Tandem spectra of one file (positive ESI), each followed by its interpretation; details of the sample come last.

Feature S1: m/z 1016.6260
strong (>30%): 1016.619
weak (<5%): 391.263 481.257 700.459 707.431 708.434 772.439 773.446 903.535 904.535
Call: C50H87N7NaO13+; most likely C50H87N7O13 as [M+Na]+. No structure assigned. This ion alone may not settle the call. Estimated probability 0.73. Eluted at 28.1 min.

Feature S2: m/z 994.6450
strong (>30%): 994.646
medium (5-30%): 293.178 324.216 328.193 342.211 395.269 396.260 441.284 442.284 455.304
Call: Best ion formula, uncertain: C50H88N7O13+. Estimated probability 0.58. Eluted at 29.2 min.
Chance of each structure for C50H87N7O13 [M+H]+: CCCCCCCCCC1CC(=O)NC(CCC(=O)O)C(=O)NC(CC(C)C)C(=O)NC(CC(C)C)C(=O)NC(C(C)C)C(=O)NC(CC(=O)O)C(=O)NC(CC(C)C)C(=O)NC(CC(C)C)C(=O)O1 19% | Lipopeptide NO, CC(C)CCCCCCC1CC(=O)NC(CCC(=O)O)C(=O)NC(CC(C)C)C(=O)NC(CC(C)C)C(=O)NC(C(C)C)C(=O)NC(CC(=O)O)C(=O)NC(CC(C)C)C(=O)NC(CC(C)C)C(=O)O1 11% | CCC(C)CCCCCCC1CC(=O)NC(CCC(=O)O)C(=O)NC(CC(C)C)C(=O)NC(CC(C)C)C(=O)NC(C(C)C)C(=O)NC(CC(=O)O)C(=O)NC(CC(C)C)C(=O)NC(C(C)C)C(=O)O1 6% | CC(C)CCCCCCCC1CC(=O)NC(CCC(=O)O)C(=O)NC(CC(C)C)C(=O)NC(CC(C)C)C(=O)NC(C(C)C)C(=O)NC(CC(=O)O)C(=O)NC(CC(C)C)C(=O)NC(C(C)C)C(=O)O1 4% | something else 60%

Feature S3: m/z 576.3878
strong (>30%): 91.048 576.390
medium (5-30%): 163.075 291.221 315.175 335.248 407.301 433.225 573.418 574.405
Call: Ion formula C33H54NO7+; adduct and structure open. A better scan would help confirm this. Estimated probability 0.90. Eluted at 30.4 min.

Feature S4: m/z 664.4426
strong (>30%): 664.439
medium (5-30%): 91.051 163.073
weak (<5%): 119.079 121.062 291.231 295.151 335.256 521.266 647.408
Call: Mass differences fit NH3 to 647.408. Best ion formula, uncertain: C37H62NO9+. Estimated probability 0.68. Eluted at 30.2 min.

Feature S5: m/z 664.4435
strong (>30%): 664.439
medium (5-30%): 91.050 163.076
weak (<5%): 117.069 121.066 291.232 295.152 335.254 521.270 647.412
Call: Mass differences fit NH3 to 647.412. Best ion formula, uncertain: C37H62NO9+. Estimated probability 0.68. Eluted at 30.3 min.

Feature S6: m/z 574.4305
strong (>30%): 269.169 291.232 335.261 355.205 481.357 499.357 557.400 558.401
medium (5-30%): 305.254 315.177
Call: Mass differences fit NH3 to 557.400. Best ion formula, uncertain: C31H60NO8+. Estimated probability 0.56. Eluted at 27.6 min.

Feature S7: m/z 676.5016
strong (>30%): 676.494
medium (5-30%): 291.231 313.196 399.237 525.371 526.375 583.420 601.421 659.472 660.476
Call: Mass differences fit NH3 to 659.472. Best ion formula, uncertain: C36H70NO10+. Estimated probability 0.73. Eluted at 28.4 min.

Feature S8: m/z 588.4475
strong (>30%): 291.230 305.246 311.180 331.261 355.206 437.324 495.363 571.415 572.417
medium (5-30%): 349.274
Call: Mass differences fit NH3 to 571.415. Best ion formula, uncertain: C32H62NO8+. Estimated probability 0.79. Eluted at 28.7 min.

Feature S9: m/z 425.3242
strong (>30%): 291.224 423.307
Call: Unassigned. Eluted at 28.6 min.

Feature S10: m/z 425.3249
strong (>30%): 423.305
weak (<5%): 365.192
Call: Ranked ion formulas (unconfirmed): C25H45O5+ (43% of fragment height). Eluted at 28.3 min.

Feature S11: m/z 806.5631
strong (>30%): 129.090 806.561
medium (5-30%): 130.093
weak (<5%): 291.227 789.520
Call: Best ion formula, uncertain: C42H80NO13+. Estimated probability 0.63. Eluted at 30.2 min.

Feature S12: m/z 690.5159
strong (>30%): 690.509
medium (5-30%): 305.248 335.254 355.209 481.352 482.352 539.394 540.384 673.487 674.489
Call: Mass differences fit NH3 to 673.487. Best ion formula, uncertain: C37H72NO10+. Estimated probability 0.51. Eluted at 29.6 min.

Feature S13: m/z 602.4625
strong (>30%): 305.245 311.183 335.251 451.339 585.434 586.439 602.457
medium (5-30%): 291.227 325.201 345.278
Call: Mass differences fit NH3 to 585.434. Best ion formula, uncertain: C33H64NO8+. Estimated probability 0.65. Eluted at 30.1 min.

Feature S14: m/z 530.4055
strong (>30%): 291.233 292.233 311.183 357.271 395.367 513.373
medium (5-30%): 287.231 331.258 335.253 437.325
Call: Mass differences fit NH3 to 513.373. Best ion formula, uncertain: C29H56NO7+. A better scan would help confirm this. Eluted at 27.7 min.

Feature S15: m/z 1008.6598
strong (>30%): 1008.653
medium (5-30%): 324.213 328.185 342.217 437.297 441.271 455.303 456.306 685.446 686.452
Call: C51H90N7O13+; most likely C51H89N7O13 as [M+H]+. No structure assigned. Estimated probability 0.95. Eluted at 28.8 min.
Chance of each structure for C51H89N7O13 [M+H]+: Surfactin A, CC(C)CCCCCCCC1CC(=O)NC(CCC(=O)O)C(=O)NC(CC(C)C)C(=O)NC(CC(C)C)C(=O)NC(C(C)C)C(=O)NC(CC(=O)O)C(=O)NC(CC(C)C)C(=O)NC(CC(C)C)C(=O)O1 9% | CCC(C)C1NC(=O)C(CC(C)C)NC(=O)C(CC(=O)O)NC(=O)C(C(C)C)NC(=O)C(CC(C)C)NC(=O)C(CC(C)C)NC(=O)C(CCC(=O)O)NC(=O)CC(CCCCCCCC(C)C)OC1=O 3% | something else 88%

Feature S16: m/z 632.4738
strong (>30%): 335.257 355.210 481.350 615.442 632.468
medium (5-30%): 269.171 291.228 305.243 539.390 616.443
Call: Mass differences fit NH3 to 615.442. Best ion formula, uncertain: C34H66NO9+. Estimated probability 0.59. Eluted at 28.8 min.

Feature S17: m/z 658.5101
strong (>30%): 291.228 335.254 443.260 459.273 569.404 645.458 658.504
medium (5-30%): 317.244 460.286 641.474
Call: Best ion formula, uncertain: C33H72NO11+. Class: Organooxygen compounds. A better scan would help confirm this. Estimated probability 0.78. Eluted at 28.0 min.

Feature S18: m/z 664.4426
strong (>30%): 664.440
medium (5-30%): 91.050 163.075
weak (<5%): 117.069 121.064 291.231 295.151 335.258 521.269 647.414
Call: Mass differences fit NH3 to 647.414. Best ion formula, uncertain: C37H62NO9+. Estimated probability 0.68. Eluted at 30.2 min.

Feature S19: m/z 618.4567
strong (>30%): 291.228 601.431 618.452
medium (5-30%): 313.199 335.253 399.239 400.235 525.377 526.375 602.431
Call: Mass differences fit NH3 to 601.431. C33H64NO9+; most likely C33H60O9 as [M+NH4]+. No structure assigned. Estimated probability 0.80. Eluted at 27.5 min.

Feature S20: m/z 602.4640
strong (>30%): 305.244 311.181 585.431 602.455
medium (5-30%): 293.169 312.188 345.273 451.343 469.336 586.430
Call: Mass differences fit NH3 to 585.431. Best ion formula, uncertain: C33H64NO8+. Estimated probability 0.65. Eluted at 29.8 min.

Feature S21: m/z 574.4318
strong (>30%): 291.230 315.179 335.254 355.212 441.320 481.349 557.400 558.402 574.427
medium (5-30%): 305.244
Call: Mass differences fit NH3 to 557.400. Best ion formula, uncertain: C31H60NO8+. Estimated probability 0.56. Eluted at 27.9 min.

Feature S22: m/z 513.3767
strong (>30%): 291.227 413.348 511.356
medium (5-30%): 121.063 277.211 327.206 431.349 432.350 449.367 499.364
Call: Best ion formula, uncertain: C29H53O7+. This ion alone may not settle the call. Some main peaks are unassigned, so the spectrum may be mixed. Eluted at 28.2 min.

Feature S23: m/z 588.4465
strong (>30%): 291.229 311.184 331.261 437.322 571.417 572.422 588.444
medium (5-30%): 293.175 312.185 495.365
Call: Mass differences fit NH3 to 571.417. C32H62NO8+; most likely C32H58O8 as [M+NH4]+. No structure assigned. Estimated probability 0.79. Eluted at 29.1 min.

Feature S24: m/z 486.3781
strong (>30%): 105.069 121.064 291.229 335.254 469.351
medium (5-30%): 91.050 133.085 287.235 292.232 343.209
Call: Mass differences fit NH3 to 469.351. Best ion formula, uncertain: C27H52NO6+. Some main peaks are unassigned, so the spectrum may be mixed. Eluted at 28.4 min.

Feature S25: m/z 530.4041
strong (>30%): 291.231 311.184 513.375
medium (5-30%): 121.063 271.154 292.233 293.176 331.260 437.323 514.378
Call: Mass differences fit NH3 to 513.375. Best ion formula, uncertain: C29H56NO7+. Estimated probability 0.78. Eluted at 28.2 min.

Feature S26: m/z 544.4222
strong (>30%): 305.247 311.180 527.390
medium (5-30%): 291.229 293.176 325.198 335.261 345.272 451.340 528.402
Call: Mass differences fit NH3 to 527.390. Best ion formula, uncertain: C30H58NO7+. Eluted at 28.9 min.

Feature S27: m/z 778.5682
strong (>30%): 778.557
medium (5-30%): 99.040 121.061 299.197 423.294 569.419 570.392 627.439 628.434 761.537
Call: Mass differences fit NH3 to 761.537. Eluted at 29.1 min.

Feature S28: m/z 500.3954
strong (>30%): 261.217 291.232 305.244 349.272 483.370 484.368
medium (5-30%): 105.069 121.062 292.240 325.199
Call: Mass differences fit NH3 to 483.370. Best ion formula, uncertain: C28H54NO6+. Some main peaks are unassigned, so the spectrum may be mixed. Eluted at 29.1 min.

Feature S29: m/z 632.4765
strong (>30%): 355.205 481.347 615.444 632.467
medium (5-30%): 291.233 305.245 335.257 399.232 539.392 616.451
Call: Mass differences fit NH3 to 615.444. Best ion formula, uncertain: C34H66NO9+. Estimated probability 0.59. Eluted at 28.6 min.

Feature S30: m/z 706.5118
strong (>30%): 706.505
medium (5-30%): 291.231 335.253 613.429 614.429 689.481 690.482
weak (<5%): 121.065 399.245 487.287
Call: Mass differences fit NH3 to 689.481. Best ion formula, uncertain: C37H72NO11+. Estimated probability 0.61. Eluted at 27.5 min.

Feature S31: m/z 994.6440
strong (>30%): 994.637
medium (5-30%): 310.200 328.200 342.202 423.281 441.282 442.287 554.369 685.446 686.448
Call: C50H88N7O13+; most likely C50H87N7O13 as [M+H]+. No structure assigned. Class: Peptidomimetics. Estimated probability 0.77. Eluted at 28.1 min.
Chance of each structure for C50H87N7O13 [M+H]+: Lipopeptide NO, CC(C)CCCCCCC1CC(=O)NC(CCC(=O)O)C(=O)NC(CC(C)C)C(=O)NC(CC(C)C)C(=O)NC(C(C)C)C(=O)NC(CC(=O)O)C(=O)NC(CC(C)C)C(=O)NC(CC(C)C)C(=O)O1 5% | CCCCCCCCCC1CC(=O)NC(CCC(=O)O)C(=O)NC(CC(C)C)C(=O)NC(CC(C)C)C(=O)NC(C(C)C)C(=O)NC(CC(=O)O)C(=O)NC(CC(C)C)C(=O)NC(CC(C)C)C(=O)O1 5% | something else 90%

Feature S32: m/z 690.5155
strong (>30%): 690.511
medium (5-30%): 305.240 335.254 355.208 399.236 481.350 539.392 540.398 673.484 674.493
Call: Mass differences fit NH3 to 673.484. Best ion formula, uncertain: C37H72NO10+. Estimated probability 0.51. Eluted at 29.5 min.

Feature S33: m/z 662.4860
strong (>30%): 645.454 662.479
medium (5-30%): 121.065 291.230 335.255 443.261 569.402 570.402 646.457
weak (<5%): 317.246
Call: Mass differences fit NH3 to 645.454. C35H68NO10+; most likely C35H64O10 as [M+NH4]+. No structure assigned. Estimated probability 0.78. Eluted at 27.6 min.

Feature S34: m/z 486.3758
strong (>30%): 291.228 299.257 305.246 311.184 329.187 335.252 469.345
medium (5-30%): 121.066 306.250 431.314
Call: Mass differences fit NH3 to 469.345. Eluted at 27.9 min.

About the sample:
Source: Bacteria (unidentified marine isolate)
MS platform: micrOTOF-Q II
Method: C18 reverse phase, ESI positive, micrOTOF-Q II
Extract: ethyl acetate
Material: bacterial culture extract
Insecticidal activity class: C
Medium: A1 liquid medium
Data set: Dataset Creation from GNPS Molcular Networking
